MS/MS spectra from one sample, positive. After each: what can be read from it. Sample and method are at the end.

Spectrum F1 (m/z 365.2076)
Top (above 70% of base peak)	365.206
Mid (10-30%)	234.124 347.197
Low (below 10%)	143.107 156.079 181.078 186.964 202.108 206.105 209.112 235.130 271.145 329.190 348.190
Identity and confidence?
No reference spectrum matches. No confident formula. Precursor loses H2O to 347.197, 2 H2O to 329.190. Retention time: 2.6 min.

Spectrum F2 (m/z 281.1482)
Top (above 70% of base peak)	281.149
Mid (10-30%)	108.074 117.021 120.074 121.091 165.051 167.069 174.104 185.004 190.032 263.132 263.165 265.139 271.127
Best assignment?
Best ion formula, uncertain: C14H21N2O4+. The call may need more than this one scan. Retention time: 2.6 min.

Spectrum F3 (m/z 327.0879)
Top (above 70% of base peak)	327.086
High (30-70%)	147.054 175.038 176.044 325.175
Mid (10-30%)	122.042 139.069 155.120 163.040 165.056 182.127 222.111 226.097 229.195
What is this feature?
Best ion formula, uncertain: C18H15O6+. This scan alone may not settle the call. Much of the strong signal is not assigned to this ion. Retention time: 2.7 min.

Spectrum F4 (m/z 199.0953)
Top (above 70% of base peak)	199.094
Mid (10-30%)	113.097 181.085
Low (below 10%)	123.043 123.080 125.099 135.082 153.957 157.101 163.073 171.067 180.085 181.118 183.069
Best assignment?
Best ion formula, uncertain: C10H15O4+. Retention time: 2.7 min.

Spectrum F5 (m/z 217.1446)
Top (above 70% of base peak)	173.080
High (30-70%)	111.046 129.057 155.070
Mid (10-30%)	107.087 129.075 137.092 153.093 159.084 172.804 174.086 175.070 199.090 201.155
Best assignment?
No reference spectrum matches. Formula candidates: C11H21O4+ (score 0.30, explains 39%). Retention time: 2.7 min.

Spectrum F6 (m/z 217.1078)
Top (above 70% of base peak)	217.107 [C10H17O5+ (precursor)]
High (30-70%)	173.082 [C8H13O4+ loss of C2H4O]
Mid (10-30%)	111.045 [C6H7O2+] 155.071 [C8H11O3+ loss of C2H6O2]
Low (below 10%)	101.060 [C5H9O2+] 107.068 129.055 [C6H9O3+ loss of C4H8O2] 141.068 159.080 169.073 173.157 174.028 186.108 189.091
Which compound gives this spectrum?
[M+H]+ of C10H16O5; best candidate, uncertain: Lactone G (AA-DEG), O=C1CCCCC(=O)OCCOCCO1. This scan alone may not settle the call. Retention time: 2.7 min.
Structure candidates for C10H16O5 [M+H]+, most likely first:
  Lactone G (AA-DEG), O=C1CCCCC(=O)OCCOCCO1, p=0.58
  none of these, p=0.42

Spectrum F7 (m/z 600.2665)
Top (above 70% of base peak)	249.112 [C14H17O4+]
High (30-70%)	267.122 [C14H19O5+]
Mid (10-30%)	250.110 [C13H16NO4+] 268.124
Low (below 10%)	177.062 181.049 [C9H9O4+] 187.072 220.102 243.302 251.131 302.113 312.084 321.176 452.728
Which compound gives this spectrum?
Tentatively Lyoniresinol 9'-glucoside, COc1cc(C2c3c(cc(OC)c(O)c3OC)CC(CO)C2COC2OC(CO)C(O)C(O)C2O)cc(OC)c1O or a related isomer (C28H38O13, [M+NH4]+). Retention time: 2.7 min.
Structure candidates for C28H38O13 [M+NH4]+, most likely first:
  Lyoniresinol 9'-glucoside, COc1cc(C2c3c(cc(OC)c(O)c3OC)CC(CO)C2COC2OC(CO)C(O)C(O)C2O)cc(OC)c1O, p=0.61
  Lyoniresinol 9-glucoside, COc1cc(C2c3c(cc(OC)c(O)c3OC)CC(COC3OC(CO)C(O)C(O)C3O)C2CO)cc(OC)c1O, p=0.16
  none of these, p=0.23

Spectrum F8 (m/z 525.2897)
Top (above 70% of base peak)	525.287 [C22H46NaO12+ (precursor)]
High (30-70%)	181.050 [C9H9O4+] 267.158 283.151
Mid (10-30%)	105.072 123.042 140.048 268.162 281.096 281.139 284.148 315.010 341.097 345.070
Identity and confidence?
[M+Na]+ of C22H46O12; best candidate, uncertain: undecaethylene glycol, OCCOCCOCCOCCOCCOCCOCCOCCOCCOCCOCCO. Another ion of the same compound would help confirm this. Retention time: 2.8 min.

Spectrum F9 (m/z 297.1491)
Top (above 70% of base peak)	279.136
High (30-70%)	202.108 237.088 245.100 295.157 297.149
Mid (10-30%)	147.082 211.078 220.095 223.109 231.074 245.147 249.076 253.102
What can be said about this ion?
Best ion formula, uncertain: C19H21O3+. Much of the strong signal is not assigned to this ion. Retention time: 2.8 min.

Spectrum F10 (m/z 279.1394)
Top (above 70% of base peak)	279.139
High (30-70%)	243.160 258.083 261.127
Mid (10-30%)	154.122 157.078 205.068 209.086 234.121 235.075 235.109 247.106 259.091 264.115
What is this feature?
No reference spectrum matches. No confident formula. Precursor loses H2O to 261.127, CH3NO to 234.121. Retention time: 2.8 min.

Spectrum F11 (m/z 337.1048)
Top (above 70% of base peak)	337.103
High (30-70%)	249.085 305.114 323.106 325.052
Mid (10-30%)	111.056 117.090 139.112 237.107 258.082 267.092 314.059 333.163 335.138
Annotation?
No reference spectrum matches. No confident formula. By mass alone: 111.056 C5H7N2O+. Retention time: 2.8 min.

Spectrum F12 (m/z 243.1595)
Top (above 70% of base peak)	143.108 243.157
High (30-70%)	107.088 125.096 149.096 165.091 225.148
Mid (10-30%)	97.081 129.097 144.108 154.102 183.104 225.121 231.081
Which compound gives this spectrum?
Best ion formula, uncertain: C13H23O4+. Retention time: 2.9 min.

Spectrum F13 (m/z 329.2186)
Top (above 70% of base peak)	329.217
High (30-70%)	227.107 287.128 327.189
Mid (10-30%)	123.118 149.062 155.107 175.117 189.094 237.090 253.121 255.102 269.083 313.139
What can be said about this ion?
Best ion formula, uncertain: C15H29N4O4+. This scan alone may not settle the call. Much of the strong signal is not assigned to this ion. Retention time: 2.9 min.

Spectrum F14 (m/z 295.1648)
Top (above 70% of base peak)	295.165 [C15H23N2O4+ (precursor)]
Mid (10-30%)	139.050 [C6H7N2O2+]
Low (below 10%)	93.073 95.059 [C5H7N2+] 95.084 [C7H11+] 97.068 109.024 121.021 121.039 [C6H5N2O+] 139.116 149.095 [C10H13O+] 151.037 [C8H7O3+] 157.121 [C9H17O2+] 199.077 [C13H11O2+ loss of C2H12N2O2]
What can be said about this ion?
C15H23N2O4+; most likely C15H22N2O4 as [M+H]+. No structure assigned. This scan alone may not settle the call. Retention time: 2.9 min.

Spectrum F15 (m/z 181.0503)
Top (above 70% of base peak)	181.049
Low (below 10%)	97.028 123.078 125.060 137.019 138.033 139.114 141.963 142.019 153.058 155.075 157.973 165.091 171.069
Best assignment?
Best ion formula, uncertain: C9H9O4+. This scan alone may not settle the call. Retention time: 2.9 min.

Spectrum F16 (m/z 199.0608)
Top (above 70% of base peak)	140.047
High (30-70%)	123.080 155.072 [C8H11O3+ loss of CO2] 199.061 [C9H11O5+ (precursor)]
Mid (10-30%)	95.049 [C6H7O+] 123.034 141.049 155.108 156.074 167.032 [C8H7O4+ loss of CH4O] 170.996 173.075 181.082 182.862
Annotation?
Tentatively Syringic acid, COc1cc(C(=O)O)cc(OC)c1O or a related isomer (C9H10O5, [M+H]+). Class: Benzene and substituted derivatives. Retention time: 2.9 min.
Structure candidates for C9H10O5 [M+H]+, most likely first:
  Syringic acid, COc1cc(C(=O)O)cc(OC)c1O, p=0.43
  3-Hydroxy-4,5-dimethoxybenzoic acid, COc1cc(C(=O)O)cc(O)c1OC, p=0.11
  none of these, p=0.46

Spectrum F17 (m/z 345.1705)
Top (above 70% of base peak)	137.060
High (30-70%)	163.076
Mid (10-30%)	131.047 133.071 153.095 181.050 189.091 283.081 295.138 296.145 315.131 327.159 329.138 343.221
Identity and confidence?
Composition C20H25O5+; not identified further. Much of the strong signal is not assigned to this ion. Retention time: 3.0 min.

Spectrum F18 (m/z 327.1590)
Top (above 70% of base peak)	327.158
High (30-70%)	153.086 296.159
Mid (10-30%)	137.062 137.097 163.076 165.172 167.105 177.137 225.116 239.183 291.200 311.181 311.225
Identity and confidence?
Best ion formula, uncertain: C20H23O4+. Much of the strong signal is not assigned to this ion. Retention time: 3.0 min.

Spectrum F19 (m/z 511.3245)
Top (above 70% of base peak)	181.050 [C9H9O4+] 267.158
Mid (10-30%)	197.087 225.067 231.111 265.144 267.106 [C10H19O8+] 285.133 296.176 309.144 325.089 343.105 373.163 427.148
What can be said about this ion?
Composition C26H48NaO8+; not identified further. This scan alone may not settle the call. Retention time: 3.0 min.

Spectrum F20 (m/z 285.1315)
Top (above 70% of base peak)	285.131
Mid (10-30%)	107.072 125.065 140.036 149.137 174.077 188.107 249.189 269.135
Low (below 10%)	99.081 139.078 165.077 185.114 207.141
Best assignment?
Composition C12H22NaO6+; not identified further. Another ion of the same compound would help confirm this. Retention time: 3.0 min.

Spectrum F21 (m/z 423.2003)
Top (above 70% of base peak)	167.070 [C9H11O3+]
High (30-70%)	163.074 [C10H11O2+] 355.153 [C21H23O5+ loss of CH8O3] 387.177 [C22H27O6+ loss of 2 H2O] 405.192 [C22H29O7+ loss of H2O]
Mid (10-30%)	181.089 193.086 [C11H13O3+] 194.086 201.088 219.133 233.117 [C14H17O3+] 237.086 251.131 406.200
Which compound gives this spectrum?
[M+H]+ of C22H30O8; best candidate, uncertain: 5,5'-Dimethoxysecoisolariciresinol, COc1cc(CC(CO)C(CO)Cc2cc(OC)c(O)c(OC)c2)cc(OC)c1O. Class: Dibenzylbutane lignans. Retention time: 3.0 min.
Structure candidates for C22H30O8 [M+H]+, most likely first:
  5,5'-Dimethoxysecoisolariciresinol, COc1cc(CC(CO)C(CO)Cc2cc(OC)c(O)c(OC)c2)cc(OC)c1O, p=0.51
  none of these, p=0.49

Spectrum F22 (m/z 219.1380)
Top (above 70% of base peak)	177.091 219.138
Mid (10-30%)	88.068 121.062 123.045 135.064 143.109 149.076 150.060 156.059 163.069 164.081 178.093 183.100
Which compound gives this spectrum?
Best ion formula, uncertain: C14H19O2+. Much of the strong signal is not assigned to this ion. Retention time: 3.0 min.

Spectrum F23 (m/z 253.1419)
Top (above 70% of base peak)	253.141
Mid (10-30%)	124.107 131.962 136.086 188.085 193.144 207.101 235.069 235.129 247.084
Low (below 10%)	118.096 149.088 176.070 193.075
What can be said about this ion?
Best ion formula, uncertain: C12H22NaO4+. This scan alone may not settle the call. Retention time: 3.0 min.

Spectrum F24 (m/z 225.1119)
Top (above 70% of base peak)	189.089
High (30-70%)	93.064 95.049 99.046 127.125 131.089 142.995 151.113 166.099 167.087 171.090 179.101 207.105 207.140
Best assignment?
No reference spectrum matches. No confident formula. Precursor loses C2H2O3 to 151.113. Retention time: 3.1 min.

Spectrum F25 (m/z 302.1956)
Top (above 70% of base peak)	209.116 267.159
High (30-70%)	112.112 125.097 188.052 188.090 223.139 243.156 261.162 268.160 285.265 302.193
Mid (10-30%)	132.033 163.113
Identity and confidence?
Best ion formula, uncertain: C15H28NO5+. Retention time: 3.1 min.

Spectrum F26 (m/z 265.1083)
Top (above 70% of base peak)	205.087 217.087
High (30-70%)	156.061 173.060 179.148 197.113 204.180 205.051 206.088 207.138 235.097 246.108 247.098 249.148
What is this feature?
Best ion formula, uncertain: C14H17O5+. Much of the strong signal is not assigned to this ion. Retention time: 3.1 min.

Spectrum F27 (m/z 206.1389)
Top (above 70% of base peak)	189.113 [C9H17O4+ loss of NH3]
Mid (10-30%)	112.898 145.103 161.125 165.128 171.102 [C9H15O3+ loss of H2O + NH3] 173.057 175.046 177.120 187.035 190.119
Low (below 10%)	189.070 189.218 189.975
Which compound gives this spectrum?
[M+NH4]+ of C9H16O4, probably Azelaic acid, O=C(O)CCCCCCCC(=O)O. Class: Fatty Acyls. This scan alone may not settle the call. Retention time: 3.1 min.
Structure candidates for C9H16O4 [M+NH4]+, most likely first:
  Azelaic acid, O=C(O)CCCCCCCC(=O)O, p=0.80
  none of these, p=0.20

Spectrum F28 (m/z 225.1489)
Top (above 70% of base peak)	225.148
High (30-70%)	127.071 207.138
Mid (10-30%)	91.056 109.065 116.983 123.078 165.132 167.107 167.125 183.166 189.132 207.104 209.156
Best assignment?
Best ion formula, uncertain: C13H21O3+. Much of the strong signal is not assigned to this ion. Retention time: 3.1 min.

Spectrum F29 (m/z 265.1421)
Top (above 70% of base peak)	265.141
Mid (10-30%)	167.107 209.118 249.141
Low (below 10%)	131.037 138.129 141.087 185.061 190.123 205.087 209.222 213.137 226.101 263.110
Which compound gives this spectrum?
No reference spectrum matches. No confident formula. Retention time: 3.1 min.

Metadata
Sample origin: Homo sapiens
MS platform: maXis
Method: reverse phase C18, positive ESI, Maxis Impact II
Material: skin swab, upper back
Clinical group: healthy
Time: Week 11
Data set: Lululemon clothes study
Accession: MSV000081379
